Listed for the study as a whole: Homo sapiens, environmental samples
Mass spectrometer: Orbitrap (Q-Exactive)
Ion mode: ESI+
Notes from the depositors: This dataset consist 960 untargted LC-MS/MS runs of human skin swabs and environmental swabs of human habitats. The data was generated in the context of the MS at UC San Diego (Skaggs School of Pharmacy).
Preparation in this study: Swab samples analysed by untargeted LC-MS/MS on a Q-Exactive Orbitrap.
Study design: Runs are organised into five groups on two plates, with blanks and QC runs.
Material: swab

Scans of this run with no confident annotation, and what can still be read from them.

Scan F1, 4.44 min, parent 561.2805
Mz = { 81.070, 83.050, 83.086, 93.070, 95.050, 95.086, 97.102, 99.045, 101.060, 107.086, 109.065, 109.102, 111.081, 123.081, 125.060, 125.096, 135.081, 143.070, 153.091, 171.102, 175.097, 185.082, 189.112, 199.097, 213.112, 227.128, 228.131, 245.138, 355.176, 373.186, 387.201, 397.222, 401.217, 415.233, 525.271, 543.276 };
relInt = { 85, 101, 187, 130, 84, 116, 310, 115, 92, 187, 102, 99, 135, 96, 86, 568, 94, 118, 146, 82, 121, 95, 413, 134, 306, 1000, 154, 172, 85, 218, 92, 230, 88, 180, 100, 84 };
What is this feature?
Small ions: 171.102 C9H15O3+, 143.070 C7H11O3+, 125.060 C7H9O2+, 111.081 C7H11O+, 109.102 C8H13+, 109.065 C7H9O+, 107.086 C8H11+, 101.060 C5H9O2+, 99.045 C5H7O2+, 97.102 C7H13+, 95.086 C7H11+, 95.050 C6H7O+, 93.070 C7H9+, 83.086 C6H11+, 83.050 C5H7O+, 81.070 C6H9+. Tentative formulas, best first: C29H41N2O9+ (96% of fragment height); C27H46O10P+ (96% of fragment height).

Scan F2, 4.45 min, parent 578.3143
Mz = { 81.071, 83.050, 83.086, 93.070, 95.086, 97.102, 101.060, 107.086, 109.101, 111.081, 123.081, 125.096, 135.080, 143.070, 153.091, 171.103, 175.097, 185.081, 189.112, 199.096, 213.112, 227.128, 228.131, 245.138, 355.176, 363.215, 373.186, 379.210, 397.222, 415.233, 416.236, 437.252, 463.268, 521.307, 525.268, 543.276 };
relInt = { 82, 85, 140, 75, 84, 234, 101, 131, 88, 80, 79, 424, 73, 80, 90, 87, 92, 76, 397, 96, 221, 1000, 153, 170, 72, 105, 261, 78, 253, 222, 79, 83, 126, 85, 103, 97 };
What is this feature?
Best ion formula, uncertain: C27H48NO12+.
Peak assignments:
  m/z 81.071 C6H9+
  m/z 83.050 C5H7O+
  m/z 83.086 C6H11+
  m/z 93.070 C7H9+
  m/z 95.086 C7H11+
  m/z 97.102 C7H13+
  m/z 101.060 C5H9O2+
  m/z 107.086 C8H11+
  m/z 109.101 C8H13+
  m/z 111.081 C7H11O+
  m/z 143.070 C7H11O3+
  m/z 153.091 C9H13O2+
  m/z 175.097 C8H15O4+
  m/z 185.081 C9H13O4+
  m/z 189.112 C9H17O4+
  m/z 199.096 C10H15O4+
  m/z 213.112 C11H17O4+
  m/z 227.128 C12H19O4+
  m/z 245.138 C12H21O5+
  m/z 355.176 C18H27O7+
  m/z 373.186 C18H29O8+
  m/z 397.222 C21H33O7+
  m/z 415.233 C21H35O8+
  m/z 437.252 C24H37O7+
  m/z 463.268 C26H39O7+
  m/z 525.268 C27H41O10+ loss of 2 H2O + NH3

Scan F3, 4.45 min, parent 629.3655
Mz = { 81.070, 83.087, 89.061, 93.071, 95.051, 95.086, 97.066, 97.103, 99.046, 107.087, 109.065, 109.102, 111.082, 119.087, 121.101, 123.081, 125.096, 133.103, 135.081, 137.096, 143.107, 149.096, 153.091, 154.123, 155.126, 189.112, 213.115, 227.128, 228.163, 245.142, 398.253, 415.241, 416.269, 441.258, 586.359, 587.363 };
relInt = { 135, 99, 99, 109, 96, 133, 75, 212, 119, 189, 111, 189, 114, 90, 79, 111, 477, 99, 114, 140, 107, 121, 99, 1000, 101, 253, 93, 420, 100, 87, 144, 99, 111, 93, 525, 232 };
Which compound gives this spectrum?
C31H53N2O11+; most likely C31H52N2O11 as [M+H]+. No structure assigned. (p = 0.77).
Peak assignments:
  m/z 81.070 C6H9+
  m/z 95.086 C7H11+
  m/z 109.065 C7H9O+
  m/z 109.102 C8H13+
  m/z 137.096 C9H13O+
  m/z 143.107 C8H15O2+
  m/z 149.096 C10H13O+
  m/z 153.091 C9H13O2+
  m/z 154.123 C9H16NO+
  m/z 189.112 C9H17O4+
  m/z 227.128 C12H19O4+
  m/z 398.253 C21H36NO6+
  m/z 416.269 C24H36N2O4+•
  m/z 586.359 C30H52NO10+ loss of HNCO

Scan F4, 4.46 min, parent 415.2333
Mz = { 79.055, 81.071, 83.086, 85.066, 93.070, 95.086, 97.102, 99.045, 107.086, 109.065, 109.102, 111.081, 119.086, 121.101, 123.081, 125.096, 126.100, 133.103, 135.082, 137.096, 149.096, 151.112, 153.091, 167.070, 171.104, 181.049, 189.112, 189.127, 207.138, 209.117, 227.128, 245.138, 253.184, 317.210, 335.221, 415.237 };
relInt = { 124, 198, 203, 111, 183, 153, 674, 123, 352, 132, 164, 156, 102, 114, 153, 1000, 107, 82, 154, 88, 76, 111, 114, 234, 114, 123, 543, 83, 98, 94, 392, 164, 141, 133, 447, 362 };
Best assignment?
The ion is C21H35O8+. This scan alone may not settle the call. (p = 0.91).
Peak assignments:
  m/z 79.055 C6H7+
  m/z 81.071 C6H9+
  m/z 83.086 C6H11+
  m/z 93.070 C7H9+
  m/z 95.086 C7H11+
  m/z 97.102 C7H13+
  m/z 99.045 C5H7O2+
  m/z 107.086 C8H11+
  m/z 109.065 C7H9O+
  m/z 109.102 C8H13+
  m/z 111.081 C7H11O+
  m/z 119.086 C9H11+
  m/z 137.096 C9H13O+
  m/z 149.096 C10H13O+
  m/z 151.112 C10H15O+
  m/z 153.091 C9H13O2+
  m/z 167.070 C9H11O3+
  m/z 181.049 C9H9O4+
  m/z 189.112 C9H17O4+
  m/z 189.127 C13H17O+
  m/z 207.138 C13H19O2+
  m/z 209.117 C12H17O3+
  m/z 227.128 C12H19O4+
  m/z 245.138 C12H21O5+
  m/z 317.210 C20H29O3+ loss of CH6O5
  m/z 335.221 C20H31O4+ loss of CH4O4
  m/z 415.237 precursor

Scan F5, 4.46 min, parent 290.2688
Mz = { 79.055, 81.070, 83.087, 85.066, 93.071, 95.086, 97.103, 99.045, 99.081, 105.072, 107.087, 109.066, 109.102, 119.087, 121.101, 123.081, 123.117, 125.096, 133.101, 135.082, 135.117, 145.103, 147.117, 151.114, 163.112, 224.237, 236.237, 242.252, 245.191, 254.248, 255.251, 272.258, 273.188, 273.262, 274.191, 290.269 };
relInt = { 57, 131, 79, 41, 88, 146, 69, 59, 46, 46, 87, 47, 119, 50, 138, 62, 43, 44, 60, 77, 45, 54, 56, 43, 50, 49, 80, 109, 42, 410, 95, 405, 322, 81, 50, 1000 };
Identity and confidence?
Best ion formula, uncertain: C16H36NO3+. (p = 0.59).
Peak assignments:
  m/z 79.055 C6H7+
  m/z 81.070 C6H9+
  m/z 95.086 C7H11+
  m/z 99.045 C5H7O2+
  m/z 99.081 C6H11O+
  m/z 109.102 C8H13+
  m/z 123.117 C9H15+
  m/z 133.101 C10H13+
  m/z 135.117 C10H15+
  m/z 147.117 C11H15+
  m/z 224.237 C15H30N+ loss of CH6O3
  m/z 236.237 C16H30N+ loss of 3 H2O
  m/z 254.248 C16H32NO+ loss of 2 H2O
  m/z 272.258 C16H34NO2+ loss of H2O
  m/z 290.269 precursor

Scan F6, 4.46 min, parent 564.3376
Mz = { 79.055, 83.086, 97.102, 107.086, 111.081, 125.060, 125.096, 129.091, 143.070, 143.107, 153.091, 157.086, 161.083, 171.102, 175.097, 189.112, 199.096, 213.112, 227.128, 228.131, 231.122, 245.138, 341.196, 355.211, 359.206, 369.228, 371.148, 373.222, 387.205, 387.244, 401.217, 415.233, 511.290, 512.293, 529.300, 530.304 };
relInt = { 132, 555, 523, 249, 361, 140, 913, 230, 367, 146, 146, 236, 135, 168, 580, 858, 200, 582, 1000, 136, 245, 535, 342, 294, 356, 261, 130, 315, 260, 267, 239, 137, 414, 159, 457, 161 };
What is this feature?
Best ion formula, uncertain: C27H50NO11+.
Peak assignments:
  m/z 79.055 C6H7+
  m/z 83.086 C6H11+
  m/z 97.102 C7H13+
  m/z 107.086 C8H11+
  m/z 111.081 C7H11O+
  m/z 125.060 C7H9O2+
  m/z 129.091 C7H13O2+
  m/z 143.070 C7H11O3+
  m/z 143.107 C8H15O2+
  m/z 153.091 C9H13O2+
  m/z 157.086 C8H13O3+
  m/z 171.102 C9H15O3+
  m/z 175.097 C8H15O4+
  m/z 189.112 C9H17O4+
  m/z 199.096 C10H15O4+
  m/z 213.112 C11H17O4+
  m/z 227.128 C12H19O4+
  m/z 231.122 C11H19O5+
  m/z 245.138 C12H21O5+
  m/z 341.196 C18H29O6+
  m/z 355.211 C19H31O6+
  m/z 359.206 C18H31O7+
  m/z 369.228 C20H33O6+
  m/z 373.222 C19H33O7+
  m/z 401.217 C20H33O8+
  m/z 415.233 C21H35O8+
  m/z 511.290 C27H43O9+ loss of 2 H2O + NH3
  m/z 529.300 C27H45O10+ loss of H2O + NH3

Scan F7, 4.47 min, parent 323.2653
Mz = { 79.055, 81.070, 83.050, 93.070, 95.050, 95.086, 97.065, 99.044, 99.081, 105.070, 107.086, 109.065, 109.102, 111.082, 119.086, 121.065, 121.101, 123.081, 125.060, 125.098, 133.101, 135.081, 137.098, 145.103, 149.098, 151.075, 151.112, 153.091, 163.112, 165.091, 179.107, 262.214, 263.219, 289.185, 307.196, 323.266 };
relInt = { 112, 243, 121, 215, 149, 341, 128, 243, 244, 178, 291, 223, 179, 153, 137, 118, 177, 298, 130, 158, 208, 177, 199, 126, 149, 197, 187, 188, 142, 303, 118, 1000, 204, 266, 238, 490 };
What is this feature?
Best ion formula, uncertain: C17H36N2NaO2+. Another ion of the same compound would help confirm this. (p = 0.61).
Peak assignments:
  m/z 79.055 C6H7+
  m/z 81.070 C6H9+
  m/z 83.050 C5H7O+
  m/z 93.070 C7H9+
  m/z 95.050 C6H7O+
  m/z 95.086 C7H11+
  m/z 97.065 C6H9O+
  m/z 99.044 C5H7O2+
  m/z 99.081 C6H11O+
  m/z 105.070 C8H9+
  m/z 107.086 C8H11+
  m/z 109.065 C7H9O+
  m/z 109.102 C8H13+
  m/z 119.086 C9H11+
  m/z 121.065 C8H9O+
  m/z 125.060 C7H9O2+
  m/z 133.101 C10H13+
  m/z 151.112 C10H15O+
  m/z 153.091 C9H13O2+
  m/z 163.112 C11H15O+
  m/z 262.214 C15H29NNaO+ loss of C2H7NO
  m/z 323.266 precursor

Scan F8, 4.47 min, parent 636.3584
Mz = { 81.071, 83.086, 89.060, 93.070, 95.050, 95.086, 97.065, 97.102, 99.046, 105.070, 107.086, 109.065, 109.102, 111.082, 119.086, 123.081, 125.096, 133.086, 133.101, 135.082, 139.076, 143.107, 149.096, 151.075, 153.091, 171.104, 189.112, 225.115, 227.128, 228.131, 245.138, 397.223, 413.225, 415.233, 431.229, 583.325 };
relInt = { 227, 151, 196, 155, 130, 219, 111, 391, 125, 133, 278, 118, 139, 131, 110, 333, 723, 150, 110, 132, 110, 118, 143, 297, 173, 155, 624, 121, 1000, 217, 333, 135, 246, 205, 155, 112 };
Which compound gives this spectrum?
Best ion formula, uncertain: C30H54NO13+. This scan alone may not settle the call. (p = 0.88).
Peak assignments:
  m/z 81.071 C6H9+
  m/z 83.086 C6H11+
  m/z 89.060 C4H9O2+
  m/z 93.070 C7H9+
  m/z 95.050 C6H7O+
  m/z 95.086 C7H11+
  m/z 97.065 C6H9O+
  m/z 97.102 C7H13+
  m/z 105.070 C8H9+
  m/z 107.086 C8H11+
  m/z 109.065 C7H9O+
  m/z 109.102 C8H13+
  m/z 119.086 C9H11+
  m/z 133.086 C6H13O3+
  m/z 133.101 C10H13+
  m/z 139.076 C8H11O2+
  m/z 143.107 C8H15O2+
  m/z 149.096 C10H13O+
  m/z 151.075 C9H11O2+
  m/z 153.091 C9H13O2+
  m/z 171.104 C12H13N+•
  m/z 189.112 C9H17O4+
  m/z 225.115 C15H15NO+•
  m/z 227.128 C12H19O4+
  m/z 245.138 C12H21O5+
  m/z 397.223 C21H33O7+
  m/z 415.233 C21H35O8+
  m/z 431.229 C21H35O9+
